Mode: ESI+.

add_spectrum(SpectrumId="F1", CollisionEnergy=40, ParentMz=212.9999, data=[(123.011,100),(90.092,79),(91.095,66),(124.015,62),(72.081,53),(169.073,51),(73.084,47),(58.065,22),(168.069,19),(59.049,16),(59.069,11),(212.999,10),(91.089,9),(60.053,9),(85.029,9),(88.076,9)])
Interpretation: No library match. No formula scored well. Small ions: 85.029 C4H5O2+. The spectrum may be mixed. Eluted at 7.6 min.

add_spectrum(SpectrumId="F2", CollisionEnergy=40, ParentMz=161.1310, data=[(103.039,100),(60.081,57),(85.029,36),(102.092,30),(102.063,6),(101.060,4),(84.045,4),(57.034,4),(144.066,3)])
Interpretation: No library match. No formula scored well. The spectrum may be mixed. Eluted at 7.8 min.

add_spectrum(SpectrumId="F3", PrecursorCharge="1+", CollisionEnergy=40, ParentMz=146.1179, data=[(146.118,100,"C7H16NO2+ (precursor)"),(87.044,77,"C4H7O2+ (C3H9N lost)"),(60.081,42,"C3H10N+ (C4H6O2 lost)")])
Interpretation: Composition C7H16NO2+; not identified further. Eluted at 8.0 min.
Ranked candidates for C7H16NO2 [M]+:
  Deoxycarnitine, C[N+](C)(C)CCCC(=O)O, p=0.41
  Acetylcholine, CC(=O)OCC[N+](C)(C)C, p=0.32
  other, p=0.27

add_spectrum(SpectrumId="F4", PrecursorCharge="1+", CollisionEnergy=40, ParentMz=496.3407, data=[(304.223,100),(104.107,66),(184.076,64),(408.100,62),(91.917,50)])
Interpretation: Composition C24H51NO7P+; not identified further. Eluted at 7.7 min.

add_spectrum(SpectrumId="F5", CollisionEnergy=40, ParentMz=229.1190, data=[(70.065,100,"C4H8N+"),(142.087,78,"C7H12NO2+ (C3H5NO2 lost)"),(229.119,21,"C10H17N2O4+ (precursor)"),(60.081,12,"C3H10N+"),(124.076,9,"C7H10NO+"),(132.066,8,"C5H10NO3+ (C5H7NO lost)"),(58.065,7,"C3H8N+"),(114.055,7,"C5H8NO2+"),(99.008,7,"C4H3O3+"),(170.081,3),(114.091,3),(116.071,2),(59.073,2),(96.081,2)])
Interpretation: C10H17N2O4+; most likely C10H16N2O4 as [M+H]+. No structure assigned. Likely class: Carboxylic acids and derivatives. The spectrum may be mixed. Eluted at 7.6 min.

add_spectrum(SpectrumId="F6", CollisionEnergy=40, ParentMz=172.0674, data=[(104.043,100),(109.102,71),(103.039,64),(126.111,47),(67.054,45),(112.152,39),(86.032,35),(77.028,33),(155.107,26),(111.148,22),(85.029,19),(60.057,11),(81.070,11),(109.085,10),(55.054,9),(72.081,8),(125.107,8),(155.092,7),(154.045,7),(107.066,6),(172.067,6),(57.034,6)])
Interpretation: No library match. No formula scored well. The spectrum may be mixed. Eluted at 7.9 min.

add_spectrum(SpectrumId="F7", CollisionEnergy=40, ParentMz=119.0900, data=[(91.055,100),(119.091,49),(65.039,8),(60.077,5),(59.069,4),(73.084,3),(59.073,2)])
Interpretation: Tentative composition C5H12NO2+. What was isolated is the M+1 isotope of that ion. The spectrum may be mixed. Eluted at 7.7 min.

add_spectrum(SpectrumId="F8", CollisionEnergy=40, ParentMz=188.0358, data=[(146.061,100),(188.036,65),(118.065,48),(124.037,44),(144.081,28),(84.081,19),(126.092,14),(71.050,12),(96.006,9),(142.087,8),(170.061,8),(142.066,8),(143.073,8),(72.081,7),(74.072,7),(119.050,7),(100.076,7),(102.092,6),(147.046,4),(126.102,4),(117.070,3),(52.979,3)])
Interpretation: Tentative composition C5H11NNaO3S+. Eluted at 7.9 min.

add_spectrum(SpectrumId="F9", CollisionEnergy=40, ParentMz=334.1863, data=[(334.187,100,"C15H28NO7+ (precursor)"),(85.029,79,"C4H5O2+"),(137.060,32,"C8H9O2+"),(109.065,12,"C7H9O+"),(60.081,10,"C3H10N+"),(113.060,9,"C6H9O2+"),(67.055,8,"C5H7+"),(81.070,6,"C6H9+"),(173.082,5,"C8H13O4+"),(257.104,4,"C12H17O6+ (C3H11NO lost)"),(145.050,4,"C6H9O4+"),(144.103,4,"C7H14NO2+"),(239.091,3,"C12H15O5+ (C3H13NO2 lost)"),(85.065,3,"C5H9O+"),(155.071,3),(304.228,3),(127.076,2),(228.231,2),(145.037,2),(117.153,2)])
Interpretation: Tentatively the lipid CAR 8:1;O3 (C15H27NO7, [M+H]+). Eluted at 7.7 min.

add_spectrum(SpectrumId="F10", CollisionEnergy=40, ParentMz=276.1964, data=[(85.029,100,"C4H5O2+"),(234.186,34,"C15H24NO+ (C2H2O lost)"),(87.044,18,"C4H7O2+"),(217.071,17),(115.039,15),(60.081,12,"C3H10N+"),(276.194,11,"C17H26NO2+ (precursor)"),(57.070,6,"C4H9+"),(233.191,5,"C16H25O+ (HNCO lost)"),(199.060,4),(103.039,3),(144.103,3),(57.034,3),(177.128,3),(217.160,2),(161.096,2)])
Interpretation: Tentative composition C17H26NO2+. The spectrum may be mixed. Eluted at 7.8 min.

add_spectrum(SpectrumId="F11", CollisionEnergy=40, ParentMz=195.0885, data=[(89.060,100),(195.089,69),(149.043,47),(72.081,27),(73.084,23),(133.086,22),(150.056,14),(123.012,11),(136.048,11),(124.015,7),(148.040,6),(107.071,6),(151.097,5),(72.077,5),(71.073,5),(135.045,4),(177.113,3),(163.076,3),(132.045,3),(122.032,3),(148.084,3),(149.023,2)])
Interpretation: Tentative composition C7H16NO3S+. What was isolated is the M+1 isotope of that ion. The spectrum may be mixed. Eluted at 7.8 min.

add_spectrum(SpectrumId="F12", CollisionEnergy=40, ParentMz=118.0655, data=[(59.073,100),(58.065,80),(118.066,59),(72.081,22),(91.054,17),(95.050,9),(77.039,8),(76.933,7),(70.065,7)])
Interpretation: Composition C8H8N+; not identified further. The spectrum may be mixed. Eluted at 7.8 min.

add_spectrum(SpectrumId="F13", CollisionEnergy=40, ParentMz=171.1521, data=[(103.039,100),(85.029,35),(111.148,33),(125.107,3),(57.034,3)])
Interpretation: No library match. No formula scored well. The spectrum may be mixed. Eluted at 7.7 min.

add_spectrum(SpectrumId="F14", PrecursorCharge="1+", CollisionEnergy=40, ParentMz=194.0851, data=[(89.060,100,"C4H9O2+"),(72.081,32,"C4H10N+"),(73.084,30),(133.086,28,"C6H13O3+ (CH3NS lost)"),(123.011,15,"C3H7O3S+ (C4H9N lost)"),(136.048,11),(124.015,10),(71.073,5),(72.077,5),(135.044,4),(149.024,4),(151.096,3),(163.076,3),(177.113,3)])
Interpretation: Tentative composition C7H16NO3S+. Eluted at 7.6 min.

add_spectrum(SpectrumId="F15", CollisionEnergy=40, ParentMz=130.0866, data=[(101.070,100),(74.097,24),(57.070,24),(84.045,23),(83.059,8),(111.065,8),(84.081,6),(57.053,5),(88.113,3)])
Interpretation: C6H12NO2+; most likely C6H11NO2 as [M+H]+. No structure assigned. The spectrum may be mixed. Eluted at 7.9 min.

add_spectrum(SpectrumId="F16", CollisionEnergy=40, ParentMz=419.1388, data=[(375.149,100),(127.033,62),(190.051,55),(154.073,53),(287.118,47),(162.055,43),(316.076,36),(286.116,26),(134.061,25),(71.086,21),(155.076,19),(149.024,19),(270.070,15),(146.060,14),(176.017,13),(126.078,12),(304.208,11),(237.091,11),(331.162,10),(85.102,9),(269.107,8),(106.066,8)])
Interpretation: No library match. No formula scored well. Losses from the precursor: CO2 to 375.149. Small ions: 106.066 C7H8N+, 85.102 C6H13+, 71.086 C5H11+. Eluted at 7.8 min.

add_spectrum(SpectrumId="F17", CollisionEnergy=40, ParentMz=102.0917, data=[(102.092,100,"C5H12NO+ (precursor)"),(59.073,29),(58.065,25,"C3H8N+ (C2H4O lost)"),(60.081,6,"C3H10N+ (C2H2O lost)"),(74.097,4,"C4H12N+ (CO lost)"),(53.002,1)])
Interpretation: Likely Glycine betaine aldehyde, C[N+](C)(C)CC=O or a close isomer (C5H12NO, [M]+). Eluted at 7.8 min.
Ranked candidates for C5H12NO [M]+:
  Glycine betaine aldehyde, C[N+](C)(C)CC=O, p=0.46
  other, p=0.54

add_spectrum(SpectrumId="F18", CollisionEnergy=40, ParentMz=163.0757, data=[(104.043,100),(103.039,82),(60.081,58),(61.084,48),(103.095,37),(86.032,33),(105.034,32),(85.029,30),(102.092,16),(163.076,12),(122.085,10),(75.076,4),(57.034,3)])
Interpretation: Tentative composition C10H11O2+. The spectrum may be mixed. Eluted at 7.6 min.

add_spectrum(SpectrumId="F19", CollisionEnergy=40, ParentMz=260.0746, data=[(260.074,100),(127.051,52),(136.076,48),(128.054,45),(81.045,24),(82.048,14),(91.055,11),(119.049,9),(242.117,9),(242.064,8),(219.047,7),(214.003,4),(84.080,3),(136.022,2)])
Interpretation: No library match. No formula scored well. Losses from the precursor: H2O to 242.064. Small ions: 136.076 C8H10NO+, 127.051 C5H7N2O2+, 91.055 C7H7+, 81.045 C4H5N2+. Possible markers: 136.076 (tyrosine immonium), 91.055 (benzyl or tropylium). Eluted at 7.9 min.

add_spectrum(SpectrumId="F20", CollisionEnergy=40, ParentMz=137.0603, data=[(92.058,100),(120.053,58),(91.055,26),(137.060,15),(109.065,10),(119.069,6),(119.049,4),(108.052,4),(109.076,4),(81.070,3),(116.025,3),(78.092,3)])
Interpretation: C8H9O2+; most likely C8H8O2 as [M+H]+. No structure assigned. Some main peaks are unassigned, so the spectrum may be mixed. The spectrum may be mixed. Eluted at 7.9 min.

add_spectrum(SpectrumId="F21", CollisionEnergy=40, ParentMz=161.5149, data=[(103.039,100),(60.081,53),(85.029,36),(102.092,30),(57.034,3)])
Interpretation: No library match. No formula scored well. The spectrum may be mixed. Eluted at 7.7 min.

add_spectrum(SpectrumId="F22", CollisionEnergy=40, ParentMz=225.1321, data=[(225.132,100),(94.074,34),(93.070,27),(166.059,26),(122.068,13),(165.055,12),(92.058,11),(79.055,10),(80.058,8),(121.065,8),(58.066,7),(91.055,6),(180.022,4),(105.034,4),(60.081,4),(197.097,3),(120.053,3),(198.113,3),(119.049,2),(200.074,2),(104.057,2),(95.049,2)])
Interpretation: Composition C12H18NO3+; not identified further. What was isolated is the M+1 isotope of that ion. Eluted at 7.7 min.

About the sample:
MS platform: Thermo Q Exactive HF-X Orbitrap
Preparation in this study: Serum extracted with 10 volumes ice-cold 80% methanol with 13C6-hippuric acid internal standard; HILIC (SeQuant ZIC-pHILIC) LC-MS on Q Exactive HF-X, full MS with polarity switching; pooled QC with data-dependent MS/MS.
Method: positive ion data-dependent MS/MS
Run type: pooled QC
Sample: material: Blood (serum); chromatography: HILIC; SeQuant ZIC- pHILIC (150 x 2.1mm,5um)
Title: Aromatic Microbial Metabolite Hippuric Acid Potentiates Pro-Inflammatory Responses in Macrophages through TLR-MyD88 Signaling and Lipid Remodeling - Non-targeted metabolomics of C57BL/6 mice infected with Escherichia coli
